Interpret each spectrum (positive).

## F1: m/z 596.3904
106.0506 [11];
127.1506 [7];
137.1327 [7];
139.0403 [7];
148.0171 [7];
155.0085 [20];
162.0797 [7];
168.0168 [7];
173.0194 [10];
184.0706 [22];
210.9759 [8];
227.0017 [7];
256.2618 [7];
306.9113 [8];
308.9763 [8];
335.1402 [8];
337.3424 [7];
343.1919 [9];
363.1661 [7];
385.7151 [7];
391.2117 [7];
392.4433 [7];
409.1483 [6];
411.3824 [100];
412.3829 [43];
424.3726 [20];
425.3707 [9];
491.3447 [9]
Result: Likely the lipid LPS 23:0 (C29H58NO9P, [M+H]+). tR 537 s.
Fragment ions: 106.0506 C3H8NO3+ | 137.1327 C10H17+ | 155.0085 C3H8O5P+ | 173.0194 C3H10O6P+ | 256.2618 C16H34NO+ | 337.3424 C23H45O+ | 411.3824 C26H51O3+ (C3H8NO6P lost) | 491.3447 C26H52O6P+ (C3H7NO3 lost)

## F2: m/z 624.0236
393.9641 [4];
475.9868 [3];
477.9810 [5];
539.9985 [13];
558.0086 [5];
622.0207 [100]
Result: Reads as inorganic or metal-containing ion. tR 558 s.

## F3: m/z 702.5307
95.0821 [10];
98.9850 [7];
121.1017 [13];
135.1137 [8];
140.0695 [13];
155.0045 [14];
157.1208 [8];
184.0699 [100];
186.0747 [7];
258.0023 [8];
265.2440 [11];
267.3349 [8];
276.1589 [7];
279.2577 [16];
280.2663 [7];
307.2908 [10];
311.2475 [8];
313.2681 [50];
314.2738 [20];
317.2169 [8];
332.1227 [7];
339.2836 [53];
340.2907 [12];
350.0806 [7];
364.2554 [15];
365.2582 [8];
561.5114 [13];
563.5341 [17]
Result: Precursor loses C2H8NO4P to 561.5114. Low-mass fragments fit 121.1017 C9H13+. tR 559 s.

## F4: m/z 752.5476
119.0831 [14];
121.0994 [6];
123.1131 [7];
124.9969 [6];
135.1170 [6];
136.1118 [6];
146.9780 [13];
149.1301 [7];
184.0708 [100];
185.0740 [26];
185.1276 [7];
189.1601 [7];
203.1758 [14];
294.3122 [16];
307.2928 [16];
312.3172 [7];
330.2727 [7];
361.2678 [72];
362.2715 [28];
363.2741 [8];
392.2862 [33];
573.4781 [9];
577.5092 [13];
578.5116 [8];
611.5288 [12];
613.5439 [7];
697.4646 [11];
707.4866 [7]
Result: Precursor loses C2H8NO4P to 611.5288. Low-mass fragments fit 136.1118 C9H14N+, 135.1170 C10H15+. tR 562 s.

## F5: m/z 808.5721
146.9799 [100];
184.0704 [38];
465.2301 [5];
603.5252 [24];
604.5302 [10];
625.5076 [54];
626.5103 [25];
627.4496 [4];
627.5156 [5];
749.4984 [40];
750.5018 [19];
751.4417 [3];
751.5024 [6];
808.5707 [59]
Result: Ion formula probably C42H83NO11P+. A better scan would help confirm this. tR 563 s.
Fragment ions: 146.9799 C3HNO6+• | 749.4984 C39H74O11P+ (C3H9N lost) | 808.5707 C42H83NO11P+ precursor
Possible structures for C42H82NO11P [M+H]+ (probability): 24% CCCCCCCCCCCCCCCC(=O)OCC(COP(=O)([O-])OCC[N+](C)(C)C)OC(=O)CCCCCCCC1OOC(CCCCCCCC)O1 | 76% not listed

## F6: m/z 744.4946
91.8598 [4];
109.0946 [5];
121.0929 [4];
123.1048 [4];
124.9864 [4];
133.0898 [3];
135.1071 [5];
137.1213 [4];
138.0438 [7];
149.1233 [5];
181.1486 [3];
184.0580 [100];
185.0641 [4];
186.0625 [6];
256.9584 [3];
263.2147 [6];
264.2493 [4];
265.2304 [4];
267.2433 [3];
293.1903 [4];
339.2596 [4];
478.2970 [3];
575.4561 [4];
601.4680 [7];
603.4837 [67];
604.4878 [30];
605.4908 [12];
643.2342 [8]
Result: Ion formula probably C43H71NO7P+. tR 572 s.

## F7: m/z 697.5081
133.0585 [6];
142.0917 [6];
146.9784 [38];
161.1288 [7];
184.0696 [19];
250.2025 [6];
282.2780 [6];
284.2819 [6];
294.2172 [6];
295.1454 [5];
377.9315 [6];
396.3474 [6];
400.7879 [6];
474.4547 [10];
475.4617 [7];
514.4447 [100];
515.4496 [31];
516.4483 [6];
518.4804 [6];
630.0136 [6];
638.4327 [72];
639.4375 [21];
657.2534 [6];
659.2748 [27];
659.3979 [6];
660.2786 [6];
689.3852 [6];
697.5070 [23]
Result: Precursor loses C3H9N to 638.4327. tR 590 s.

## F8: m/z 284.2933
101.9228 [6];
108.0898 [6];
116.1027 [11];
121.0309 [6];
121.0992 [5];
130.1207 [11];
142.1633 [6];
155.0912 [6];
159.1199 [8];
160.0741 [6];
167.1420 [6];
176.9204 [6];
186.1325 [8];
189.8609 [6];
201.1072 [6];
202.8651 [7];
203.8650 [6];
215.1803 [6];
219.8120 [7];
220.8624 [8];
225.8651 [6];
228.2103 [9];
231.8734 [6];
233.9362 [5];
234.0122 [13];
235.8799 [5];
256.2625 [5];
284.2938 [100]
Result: Ion formula probably C18H38NO+. tR 535 s.

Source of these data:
Source: Homo sapiens
MS platform: maXis
Method: organic extract, maXis
Material: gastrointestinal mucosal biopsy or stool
Dataset: Human dataset
Accession: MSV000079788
